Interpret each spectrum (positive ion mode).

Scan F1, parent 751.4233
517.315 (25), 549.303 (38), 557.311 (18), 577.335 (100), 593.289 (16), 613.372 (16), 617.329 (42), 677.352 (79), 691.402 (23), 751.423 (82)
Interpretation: Ion formula probably C38H64NaO13+. This scan alone may not settle the call. Elutes at 475 s.
Peak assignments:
517.315: C28H46NaO7+
557.311: C30H46NaO8+ (loss of C8H18O5)
577.335: C30H50NaO9+ (loss of C8H14O4)
613.372: C34H54NaO8+ (loss of C4H10O5)
677.352: C34H54NaO12+ (loss of C4H10O)
751.423: precursor

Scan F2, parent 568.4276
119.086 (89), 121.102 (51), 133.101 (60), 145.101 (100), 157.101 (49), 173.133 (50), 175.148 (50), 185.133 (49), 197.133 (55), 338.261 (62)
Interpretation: Fragments with one fitting formula: 173.133 C13H17+, 157.101 C12H13+, 145.101 C11H13+, 133.101 C10H13+, 121.102 C9H13+, 119.086 C9H11+. No confident formula. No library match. Elutes at 475 s.

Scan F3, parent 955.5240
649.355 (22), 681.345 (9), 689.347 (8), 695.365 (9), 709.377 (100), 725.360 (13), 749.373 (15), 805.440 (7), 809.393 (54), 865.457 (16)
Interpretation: Ion formula probably C55H72N4NaO9+. Another ion of the same compound would help confirm this. Elutes at 475 s.
Peak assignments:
695.365: C35H52N4NaO9+
749.373: C47H52NNaO6+•

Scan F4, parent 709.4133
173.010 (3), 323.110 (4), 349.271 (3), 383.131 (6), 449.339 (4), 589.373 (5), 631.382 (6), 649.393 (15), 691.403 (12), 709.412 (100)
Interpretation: Ion formula probably C36H62NaO12+. Elutes at 475 s.
Peak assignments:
589.373: C32H54NaO8+ (loss of C4H8O4)
649.393: C34H58NaO10+ (loss of C2H4O2)
691.403: C36H60NaO11+ (loss of H2O)
709.412: precursor

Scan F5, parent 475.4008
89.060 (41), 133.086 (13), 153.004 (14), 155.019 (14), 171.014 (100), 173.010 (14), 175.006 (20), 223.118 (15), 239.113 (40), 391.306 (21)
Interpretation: Fragments with one fitting formula: 133.086 C6H13O3+, 89.060 C4H9O2+. Commonly read as 89.060 (polyethylene glycol unit), though other structures fit. No confident formula. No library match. Elutes at 475 s.

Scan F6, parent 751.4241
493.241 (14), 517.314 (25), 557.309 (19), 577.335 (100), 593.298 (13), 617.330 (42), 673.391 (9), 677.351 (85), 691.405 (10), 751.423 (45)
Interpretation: Ion formula probably C38H64NaO13+. This scan alone may not settle the call. Elutes at 476 s.
Peak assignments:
493.241: C24H38NaO9+
517.314: C28H46NaO7+
557.309: C30H46NaO8+ (loss of C8H18O5)
577.335: C30H50NaO9+ (loss of C8H14O4)
677.351: C34H54NaO12+ (loss of C4H10O)
691.405: C36H60NaO11+ (loss of C2H4O2)
751.423: precursor

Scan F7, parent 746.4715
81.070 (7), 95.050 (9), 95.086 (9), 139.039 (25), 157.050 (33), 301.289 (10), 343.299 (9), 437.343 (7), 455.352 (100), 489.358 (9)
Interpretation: Fragments with one fitting formula: 157.050 C7H9O4+, 139.039 C7H7O3+, 95.086 C7H11+, 95.050 C6H7O+, 81.070 C6H9+. No confident formula. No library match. Elutes at 476 s.

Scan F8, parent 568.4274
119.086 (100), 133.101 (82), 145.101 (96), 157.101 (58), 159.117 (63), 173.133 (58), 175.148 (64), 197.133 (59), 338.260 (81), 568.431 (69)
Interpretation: Fragments with one fitting formula: 173.133 C13H17+, 159.117 C12H15+, 157.101 C12H13+, 145.101 C11H13+, 133.101 C10H13+, 119.086 C9H11+. No confident formula. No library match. Elutes at 477 s.

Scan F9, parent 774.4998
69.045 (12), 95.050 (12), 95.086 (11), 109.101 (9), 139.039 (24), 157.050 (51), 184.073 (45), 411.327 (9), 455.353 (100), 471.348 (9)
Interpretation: Fragments with one fitting formula: 139.039 C7H7O3+, 109.101 C8H13+, 95.086 C7H11+, 95.050 C6H7O+. No confident formula. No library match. Elutes at 477 s.

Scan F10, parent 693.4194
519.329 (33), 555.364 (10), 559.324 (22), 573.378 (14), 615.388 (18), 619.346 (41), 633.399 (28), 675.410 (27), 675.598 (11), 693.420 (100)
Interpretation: Ion formula probably C36H62NaO11+. Elutes at 477 s.
Peak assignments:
559.324: C30H48NaO8+ (loss of C6H14O3)
573.378: C32H54NaO7+ (loss of C4H8O4)
615.388: C34H56NaO8+ (loss of C2H6O3)
619.346: C32H52NaO10+ (loss of C4H10O)
633.399: C34H58NaO9+ (loss of C2H4O2)
675.410: C36H60NaO10+ (loss of H2O)
693.420: precursor

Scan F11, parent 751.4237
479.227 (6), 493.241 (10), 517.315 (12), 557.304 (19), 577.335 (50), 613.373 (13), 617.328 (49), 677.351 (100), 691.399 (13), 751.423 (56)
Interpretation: Ion formula probably C38H64NaO13+. This scan alone may not settle the call. Elutes at 478 s.

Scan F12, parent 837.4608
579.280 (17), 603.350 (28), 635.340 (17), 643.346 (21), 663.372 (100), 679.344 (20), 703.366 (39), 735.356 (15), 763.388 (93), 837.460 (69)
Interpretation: Ion formula probably C42H70NaO15+. This scan alone may not settle the call. Elutes at 478 s.

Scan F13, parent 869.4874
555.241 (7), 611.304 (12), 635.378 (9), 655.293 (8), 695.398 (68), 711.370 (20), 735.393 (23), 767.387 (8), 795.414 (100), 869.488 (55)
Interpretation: Ion formula probably C43H74NaO16+. Another ion of the same compound would help confirm this. Elutes at 479 s.

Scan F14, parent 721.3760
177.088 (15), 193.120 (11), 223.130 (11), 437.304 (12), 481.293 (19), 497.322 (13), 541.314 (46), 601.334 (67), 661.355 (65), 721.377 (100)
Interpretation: Ion formula probably C36H58NaO13+. This scan alone may not settle the call. Elutes at 479 s.

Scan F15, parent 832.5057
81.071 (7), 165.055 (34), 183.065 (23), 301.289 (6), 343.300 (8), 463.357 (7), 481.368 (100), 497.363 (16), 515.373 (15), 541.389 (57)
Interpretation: Fragments with one fitting formula: 81.071 C6H9+. No confident formula. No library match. Elutes at 479 s.

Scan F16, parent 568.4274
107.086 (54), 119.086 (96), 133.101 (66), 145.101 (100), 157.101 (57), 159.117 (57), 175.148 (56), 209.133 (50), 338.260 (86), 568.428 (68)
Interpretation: Fragments with one fitting formula: 159.117 C12H15+, 157.101 C12H13+, 145.101 C11H13+, 133.101 C10H13+, 119.086 C9H11+, 107.086 C8H11+. Candidate ion formulas, none certain: C38H54N3O+ (score 0.17, explains 96%). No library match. Elutes at 480 s.

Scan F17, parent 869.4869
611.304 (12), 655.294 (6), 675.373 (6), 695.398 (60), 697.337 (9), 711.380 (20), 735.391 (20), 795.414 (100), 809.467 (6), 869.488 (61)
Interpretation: Ion formula probably C43H74NaO16+. Another ion of the same compound would help confirm this. Elutes at 480 s.

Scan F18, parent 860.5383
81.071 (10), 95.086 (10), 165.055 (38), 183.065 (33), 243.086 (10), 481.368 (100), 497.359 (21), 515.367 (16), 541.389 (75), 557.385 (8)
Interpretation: Fragments with one fitting formula: 95.086 C7H11+. No confident formula. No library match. Elutes at 480 s.

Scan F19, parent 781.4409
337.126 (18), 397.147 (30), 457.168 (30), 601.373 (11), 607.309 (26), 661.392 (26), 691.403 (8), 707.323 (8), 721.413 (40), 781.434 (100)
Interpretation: No confident formula. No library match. Elutes at 482 s.

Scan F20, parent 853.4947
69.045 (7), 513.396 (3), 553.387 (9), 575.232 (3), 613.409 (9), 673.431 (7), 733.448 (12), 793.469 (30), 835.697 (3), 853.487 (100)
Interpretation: Precursor loses C6H12O6 to 673.431. No confident formula. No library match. Elutes at 484 s.

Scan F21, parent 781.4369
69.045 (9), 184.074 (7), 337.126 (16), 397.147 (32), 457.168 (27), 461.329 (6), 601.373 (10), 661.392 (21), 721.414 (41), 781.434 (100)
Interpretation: Precursor loses C6H12O6 to 601.373. No confident formula. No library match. Elutes at 484 s.

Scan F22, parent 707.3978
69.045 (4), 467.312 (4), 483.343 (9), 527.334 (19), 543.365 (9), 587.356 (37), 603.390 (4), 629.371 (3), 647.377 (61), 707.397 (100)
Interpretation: Ion formula probably C36H60NaO12+. Elutes at 485 s.
Peak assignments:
587.356: C32H52NaO8+ (loss of C4H8O4)
629.371: C36H53O9+ (loss of H7NaO3)
647.377: C34H56NaO10+ (loss of C2H4O2)
707.397: precursor

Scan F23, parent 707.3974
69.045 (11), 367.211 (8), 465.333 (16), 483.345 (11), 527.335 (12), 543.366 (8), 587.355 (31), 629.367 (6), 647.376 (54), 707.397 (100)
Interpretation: Ion formula probably C36H60NaO12+. Elutes at 486 s.

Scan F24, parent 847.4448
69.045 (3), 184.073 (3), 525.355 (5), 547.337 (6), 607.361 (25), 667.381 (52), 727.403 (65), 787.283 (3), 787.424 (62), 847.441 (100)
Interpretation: Precursor loses C2H4O2 to 787.424, C6H12O6 to 667.381. No confident formula. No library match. Elutes at 486 s.

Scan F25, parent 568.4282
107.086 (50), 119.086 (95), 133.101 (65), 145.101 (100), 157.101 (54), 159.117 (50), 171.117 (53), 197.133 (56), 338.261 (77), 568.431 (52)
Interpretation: Fragments with one fitting formula: 171.117 C13H15+, 159.117 C12H15+, 157.101 C12H13+, 145.101 C11H13+, 133.101 C10H13+, 119.086 C9H11+, 107.086 C8H11+. No confident formula. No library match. Elutes at 488 s.

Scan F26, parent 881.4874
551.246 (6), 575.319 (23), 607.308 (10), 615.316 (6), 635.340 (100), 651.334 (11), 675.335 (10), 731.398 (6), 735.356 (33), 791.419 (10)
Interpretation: Ion formula probably C44H74NaO16+. Another ion of the same compound would help confirm this. Elutes at 488 s.
Peak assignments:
575.319: C30H48NaO9+
615.316: C32H48NaO10+
635.340: C32H52NaO11+
675.335: C34H52NaO12+

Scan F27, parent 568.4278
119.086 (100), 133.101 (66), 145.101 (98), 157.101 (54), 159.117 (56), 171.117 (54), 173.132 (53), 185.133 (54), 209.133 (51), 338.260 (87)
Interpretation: Fragments with one fitting formula: 171.117 C13H15+, 159.117 C12H15+, 157.101 C12H13+, 145.101 C11H13+, 133.101 C10H13+, 119.086 C9H11+. No confident formula. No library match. Elutes at 489 s.

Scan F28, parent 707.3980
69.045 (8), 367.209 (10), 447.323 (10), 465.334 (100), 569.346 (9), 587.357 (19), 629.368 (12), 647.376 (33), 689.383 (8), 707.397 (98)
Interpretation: Ion C36H60NaO12+, likely [M+Na]+ of C36H60O12; structure open. This scan alone may not settle the call. Elutes at 489 s.
Peak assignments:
465.334: C29H46NaO3+
569.346: C32H50NaO7+ (loss of C4H10O5)
587.357: C32H52NaO8+ (loss of C4H8O4)
629.368: C34H54NaO9+ (loss of C2H6O3)
707.397: precursor

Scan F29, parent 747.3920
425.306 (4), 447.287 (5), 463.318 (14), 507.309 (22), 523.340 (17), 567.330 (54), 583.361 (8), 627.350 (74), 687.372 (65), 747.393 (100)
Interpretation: Ion formula probably C38H60NaO13+. This scan alone may not settle the call. Elutes at 490 s.

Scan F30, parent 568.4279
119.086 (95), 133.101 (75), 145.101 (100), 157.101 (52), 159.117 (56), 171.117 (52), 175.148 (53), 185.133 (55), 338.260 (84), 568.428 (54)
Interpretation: Fragments with one fitting formula: 159.117 C12H15+, 145.101 C11H13+, 133.101 C10H13+, 119.086 C9H11+. No confident formula. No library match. Elutes at 490 s.

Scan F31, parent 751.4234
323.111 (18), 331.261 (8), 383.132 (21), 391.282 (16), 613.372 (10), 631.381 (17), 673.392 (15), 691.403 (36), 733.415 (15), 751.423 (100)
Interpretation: Ion formula probably C38H64NaO13+. This scan alone may not settle the call. Elutes at 490 s.
Peak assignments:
323.111: C14H20NaO7+
383.132: C16H24NaO9+
613.372: C34H54NaO8+ (loss of C4H10O5)
691.403: C36H60NaO11+ (loss of C2H4O2)
733.415: C38H62NaO12+ (loss of H2O)
751.423: precursor

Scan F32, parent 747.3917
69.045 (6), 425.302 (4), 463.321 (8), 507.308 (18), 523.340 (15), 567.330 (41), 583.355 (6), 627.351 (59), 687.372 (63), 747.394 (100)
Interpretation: Ion formula probably C38H60NaO13+. This scan alone may not settle the call. Elutes at 491 s.
Peak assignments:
463.321: C31H43O3+
523.340: C31H48NaO5+
567.330: C32H48NaO7+ (loss of C6H12O6)
627.351: C34H52NaO9+ (loss of C4H8O4)
687.372: C36H56NaO11+ (loss of C2H4O2)
747.394: precursor

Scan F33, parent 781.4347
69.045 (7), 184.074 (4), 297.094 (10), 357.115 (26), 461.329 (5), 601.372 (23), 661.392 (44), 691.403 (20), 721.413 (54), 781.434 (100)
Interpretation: Precursor loses C6H12O6 to 601.372. No confident formula. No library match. Elutes at 491 s.

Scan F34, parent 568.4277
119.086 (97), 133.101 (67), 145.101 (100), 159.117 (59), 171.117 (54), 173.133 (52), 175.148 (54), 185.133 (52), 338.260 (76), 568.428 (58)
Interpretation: Fragments with one fitting formula: 173.133 C13H17+, 171.117 C13H15+, 159.117 C12H15+, 145.101 C11H13+, 133.101 C10H13+, 119.086 C9H11+. No confident formula. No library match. Elutes at 491 s.

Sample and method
Organism: Betula papyrifera
Mass spectrometer: Orbitrap Fusion
Run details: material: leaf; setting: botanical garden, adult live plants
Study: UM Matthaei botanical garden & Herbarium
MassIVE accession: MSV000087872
